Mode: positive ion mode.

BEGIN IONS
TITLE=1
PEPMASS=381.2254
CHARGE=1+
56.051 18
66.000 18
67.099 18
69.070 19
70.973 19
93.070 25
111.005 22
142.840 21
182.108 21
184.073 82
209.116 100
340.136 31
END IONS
Fragments with one fitting formula: 93.070 C7H9+, 69.070 C5H9+. Retention 6.1 min.

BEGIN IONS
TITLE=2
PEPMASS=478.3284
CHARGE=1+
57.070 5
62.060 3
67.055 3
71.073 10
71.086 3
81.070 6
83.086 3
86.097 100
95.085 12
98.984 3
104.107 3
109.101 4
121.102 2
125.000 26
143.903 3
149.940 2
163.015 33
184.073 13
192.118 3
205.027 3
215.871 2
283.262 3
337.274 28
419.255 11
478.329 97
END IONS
Probably LPC 16:0, C24H50NO7P, as [M+H-H2O]+. Retention 6.1 min.
Assigned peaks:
478.329: C24H49NO6P+ (precursor)
419.255: C21H40O6P+ loss of C3H9N
337.274: C21H37O3+ loss of C3H12NO3P
184.073: C5H15NO4P+
163.015: C5H8O4P+
125.000: C2H6O4P+
95.085: C7H11+
86.097: C5H12N+
81.070: C6H9+
57.070: C4H9+

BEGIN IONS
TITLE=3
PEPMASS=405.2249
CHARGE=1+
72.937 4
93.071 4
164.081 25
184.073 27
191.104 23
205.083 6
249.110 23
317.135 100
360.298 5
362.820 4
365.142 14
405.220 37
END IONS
Ion formula probably C21H34NaO6+. Retention 6.2 min.
Assigned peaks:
405.220: C21H34NaO6+ (precursor)
317.135: C16H22NaO5+ loss of C5H12O
249.110: C12H18NaO4+ loss of C9H16O2
205.083: C10H14NaO3+
191.104: C10H16NaO2+
184.073: C9H12O4+•

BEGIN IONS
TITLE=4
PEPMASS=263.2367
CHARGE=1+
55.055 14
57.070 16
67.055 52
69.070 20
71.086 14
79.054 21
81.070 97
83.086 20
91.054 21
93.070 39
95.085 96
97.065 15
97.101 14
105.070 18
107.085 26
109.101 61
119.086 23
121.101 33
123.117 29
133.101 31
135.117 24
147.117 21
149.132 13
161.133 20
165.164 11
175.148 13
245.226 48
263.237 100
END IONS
Composition C18H31O+; not identified further. Retention 6.1 min.
Assigned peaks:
263.237: C18H31O+ (precursor)
245.226: C18H29+ loss of H2O
175.148: C13H19+ loss of C5H12O
165.164: C12H21+ loss of C6H10O
161.133: C12H17+ loss of C6H14O
149.132: C11H17+ loss of C7H14O
147.117: C11H15+ loss of C7H16O
135.117: C10H15+ loss of C8H16O
133.101: C10H13+ loss of C8H18O
123.117: C9H15+ loss of C9H16O
121.101: C9H13+ loss of C9H18O
119.086: C9H11+ loss of C9H20O
109.101: C8H13+ loss of C10H18O
107.085: C8H11+ loss of C10H20O
105.070: C8H9+ loss of C10H22O
97.101: C7H13+ loss of C11H18O
97.065: C6H9O+ loss of C12H22
95.085: C7H11+ loss of C11H20O
93.070: C7H9+ loss of C11H22O
91.054: C7H7+ loss of C11H24O
83.086: C6H11+ loss of C12H20O
81.070: C6H9+ loss of C12H22O
79.054: C6H7+ loss of C12H24O
71.086: C5H11+ loss of C13H20O
69.070: C5H9+ loss of C13H22O
67.055: C5H7+ loss of C13H24O
57.070: C4H9+
55.055: C4H7+

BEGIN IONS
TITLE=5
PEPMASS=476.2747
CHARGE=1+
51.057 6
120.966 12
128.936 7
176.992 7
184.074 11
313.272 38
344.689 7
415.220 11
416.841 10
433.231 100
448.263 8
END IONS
Tentatively the lipid LPE 16:0 (C21H44NO7P, [M+Na]+). Retention 6.2 min.
Assigned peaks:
433.231: C19H39NaO7P+ loss of C2H5N
176.992: C3H7NaO5P+

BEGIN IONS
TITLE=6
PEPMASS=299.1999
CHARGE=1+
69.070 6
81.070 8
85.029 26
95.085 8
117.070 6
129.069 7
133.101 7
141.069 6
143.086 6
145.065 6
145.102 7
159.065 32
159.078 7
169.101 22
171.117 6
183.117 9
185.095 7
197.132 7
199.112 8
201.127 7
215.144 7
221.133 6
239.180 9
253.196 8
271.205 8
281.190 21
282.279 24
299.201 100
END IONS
Ion formula probably C20H27O2+. Retention 6.1 min.
Assigned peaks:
299.201: C20H27O2+ (precursor)
281.190: C20H25O+ loss of H2O
271.205: C19H27O+ loss of CO
253.196: C19H25+ loss of CH2O2
239.180: C18H23+ loss of C2H4O2
221.133: C17H17+ loss of C3H10O2
215.144: C15H19O+ loss of C5H8O
201.127: C14H17O+ loss of C6H10O
199.112: C14H15O+ loss of C6H12O
197.132: C15H17+ loss of C5H10O2
183.117: C14H15+ loss of C6H12O2
171.117: C13H15+ loss of C7H12O2
169.101: C13H13+ loss of C7H14O2
145.102: C11H13+ loss of C9H14O2
145.065: C10H9O+ loss of C10H18O
143.086: C11H11+ loss of C9H16O2
141.069: C11H9+ loss of C9H18O2
133.101: C10H13+ loss of C10H14O2
129.069: C10H9+ loss of C10H18O2
117.070: C9H9+ loss of C11H18O2
95.085: C7H11+
85.029: C4H5O2+
81.070: C6H9+
69.070: C5H9+

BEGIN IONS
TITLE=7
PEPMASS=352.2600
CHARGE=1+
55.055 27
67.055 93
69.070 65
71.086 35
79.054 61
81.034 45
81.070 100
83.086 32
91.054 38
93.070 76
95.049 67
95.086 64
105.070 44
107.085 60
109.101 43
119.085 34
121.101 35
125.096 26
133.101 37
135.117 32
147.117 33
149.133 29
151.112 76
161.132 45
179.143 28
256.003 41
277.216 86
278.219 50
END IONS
Tentative formulas, best first: C19H34N3O3+ (91% of fragment height). Fragments with one fitting formula: 161.132 C12H17+, 151.112 C10H15O+, 149.133 C11H17+, 147.117 C11H15+, 135.117 C10H15+, 133.101 C10H13+, 125.096 C8H13O+, 121.101 C9H13+, 119.085 C9H11+, 109.101 C8H13+, 107.085 C8H11+, 105.070 C8H9+, 95.086 C7H11+, 95.049 C6H7O+, 93.070 C7H9+, 91.054 C7H7+, 83.086 C6H11+, 81.070 C6H9+, 81.034 C5H5O+, 79.054 C6H7+, 71.086 C5H11+, 69.070 C5H9+, 67.055 C5H7+, 55.055 C4H7+. Retention 6.2 min.

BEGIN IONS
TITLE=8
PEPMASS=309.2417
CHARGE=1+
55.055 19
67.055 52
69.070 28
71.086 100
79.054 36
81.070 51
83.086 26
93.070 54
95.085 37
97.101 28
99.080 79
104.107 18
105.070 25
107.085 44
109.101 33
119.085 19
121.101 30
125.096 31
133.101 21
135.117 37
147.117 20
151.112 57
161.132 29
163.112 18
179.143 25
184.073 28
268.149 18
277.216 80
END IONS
Tentatively the lipid FA 18:3;O methyl ester (C19H32O3, [M+H]+). Retention 6.2 min.
Assigned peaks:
277.216: C18H29O2+ loss of CH4O
179.143: C12H19O+ loss of C7H14O2
163.112: C11H15O+ loss of C8H18O2
161.132: C12H17+ loss of C7H16O3
151.112: C10H15O+ loss of C9H18O2
147.117: C11H15+ loss of C8H18O3
135.117: C10H15+ loss of C9H18O3
133.101: C10H13+ loss of C9H20O3
125.096: C8H13O+ loss of C11H20O2
121.101: C9H13+ loss of C10H20O3
119.085: C9H11+ loss of C10H22O3
109.101: C8H13+
107.085: C8H11+
105.070: C8H9+
99.080: C6H11O+
97.101: C7H13+
95.085: C7H11+
93.070: C7H9+
83.086: C6H11+
81.070: C6H9+
79.054: C6H7+
71.086: C5H11+
69.070: C5H9+
67.055: C5H7+
55.055: C4H7+

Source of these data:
Sample origin: Mus musculus
Mass spectrometer: Q Exactive
Preparation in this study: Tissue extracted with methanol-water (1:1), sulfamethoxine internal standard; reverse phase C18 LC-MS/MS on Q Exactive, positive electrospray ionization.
This injection: method: C18 reverse phase, positive ESI, Q Exactive; sex: female; extract: methanol-water (1:1)
Study: ABX 3D Mouse Plates 17-21
